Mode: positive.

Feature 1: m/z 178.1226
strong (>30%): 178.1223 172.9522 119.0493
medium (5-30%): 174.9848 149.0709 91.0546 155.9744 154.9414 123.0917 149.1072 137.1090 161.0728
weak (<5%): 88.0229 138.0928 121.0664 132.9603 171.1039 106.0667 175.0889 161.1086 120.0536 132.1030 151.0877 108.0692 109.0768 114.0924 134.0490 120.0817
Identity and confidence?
Precursor loses C3H9N to 119.0493. The ion is C11H16NO+. Observed at 1.1 min.

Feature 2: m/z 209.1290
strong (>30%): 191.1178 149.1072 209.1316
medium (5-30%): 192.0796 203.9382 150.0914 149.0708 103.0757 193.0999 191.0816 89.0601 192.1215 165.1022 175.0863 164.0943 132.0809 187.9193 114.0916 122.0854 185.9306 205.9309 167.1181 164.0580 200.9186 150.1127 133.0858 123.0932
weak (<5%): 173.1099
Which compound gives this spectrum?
Precursor loses H2O to 191.1178, C2H4O2 to 149.1072. Best ion formula, uncertain: C11H17N2O2+. Observed at 1.1 min.

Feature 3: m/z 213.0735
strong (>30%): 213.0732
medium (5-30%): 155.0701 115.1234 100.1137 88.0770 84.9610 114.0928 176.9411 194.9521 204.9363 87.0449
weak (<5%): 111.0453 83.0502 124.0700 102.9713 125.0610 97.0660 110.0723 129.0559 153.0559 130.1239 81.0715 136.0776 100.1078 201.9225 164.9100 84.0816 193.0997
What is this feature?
Best ion formula, uncertain: C8H14NaO5+. This scan alone may not settle the call. Observed at 1.1 min.

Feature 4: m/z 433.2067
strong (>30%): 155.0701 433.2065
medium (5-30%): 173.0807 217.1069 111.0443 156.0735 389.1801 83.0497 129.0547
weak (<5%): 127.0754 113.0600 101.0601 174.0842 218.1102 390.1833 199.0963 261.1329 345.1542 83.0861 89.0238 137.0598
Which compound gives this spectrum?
[M+H]+ of C20H32O10; best candidate, uncertain: 1,4,7,14,17,20-hexaoxacyclohexacosane-8,13,21,26-tetrone, O=C1CCCCC(=O)OCCOCCOC(=O)CCCCC(=O)OCCOCCO1. Likely class: Carboxylic acids and derivatives. Observed at 1.1 min.
Chance of each structure for C20H32O10 [M+H]+: 1,4,7,14,17,20-hexaoxacyclohexacosane-8,13,21,26-tetrone, O=C1CCCCC(=O)OCCOCCOC(=O)CCCCC(=O)OCCOCCO1, p=0.67; not listed, p=0.33

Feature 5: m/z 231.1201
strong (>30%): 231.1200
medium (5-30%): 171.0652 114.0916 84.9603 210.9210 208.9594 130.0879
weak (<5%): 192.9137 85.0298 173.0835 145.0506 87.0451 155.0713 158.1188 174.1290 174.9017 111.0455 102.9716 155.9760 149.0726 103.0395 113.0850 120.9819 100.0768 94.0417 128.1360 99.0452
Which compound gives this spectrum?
Best ion formula, uncertain: C9H20NaO5+. This scan alone may not settle the call. Observed at 1.1 min.

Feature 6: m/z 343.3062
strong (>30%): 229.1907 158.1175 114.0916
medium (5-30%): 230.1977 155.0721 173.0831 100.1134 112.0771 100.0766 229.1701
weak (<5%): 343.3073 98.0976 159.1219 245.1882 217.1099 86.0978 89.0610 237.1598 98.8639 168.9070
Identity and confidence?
By mass alone: 100.1134 C6H14N+. Ranked ion formulas (unconfirmed): C18H39N4O2+ (score 0.37, explains 79%). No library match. Observed at 1.1 min.

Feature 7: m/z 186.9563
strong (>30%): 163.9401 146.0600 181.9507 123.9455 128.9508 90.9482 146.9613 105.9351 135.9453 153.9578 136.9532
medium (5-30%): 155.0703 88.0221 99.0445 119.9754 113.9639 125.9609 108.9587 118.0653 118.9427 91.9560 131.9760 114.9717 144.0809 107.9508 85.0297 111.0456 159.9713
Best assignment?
Reads as inorganic or metal-containing ion. Observed at 1.1 min.

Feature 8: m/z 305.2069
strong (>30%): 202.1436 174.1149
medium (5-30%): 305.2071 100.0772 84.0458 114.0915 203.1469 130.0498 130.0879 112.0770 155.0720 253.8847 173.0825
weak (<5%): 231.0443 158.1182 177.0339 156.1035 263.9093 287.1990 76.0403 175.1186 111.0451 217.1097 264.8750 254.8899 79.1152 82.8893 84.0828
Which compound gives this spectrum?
By mass alone: 84.0458 C4H6NO+. Ranked ion formulas (unconfirmed): C14H29N2O5+ (score 0.86, explains 79%). Top candidate: [M+H]+ of C14H28N2O5. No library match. Observed at 1.1 min.

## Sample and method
Species: Homo sapiens
Acquired on: Q Exactive
Study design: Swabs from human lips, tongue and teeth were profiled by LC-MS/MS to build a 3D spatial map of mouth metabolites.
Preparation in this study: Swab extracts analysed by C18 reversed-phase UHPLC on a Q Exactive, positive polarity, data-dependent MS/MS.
Material: mouth swab
Method: C18 RP-UHPLC, Q Exactive, positive mode
Project: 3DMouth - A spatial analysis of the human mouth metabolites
Tags: Human, Swab, Mouth, Teeth
Accession: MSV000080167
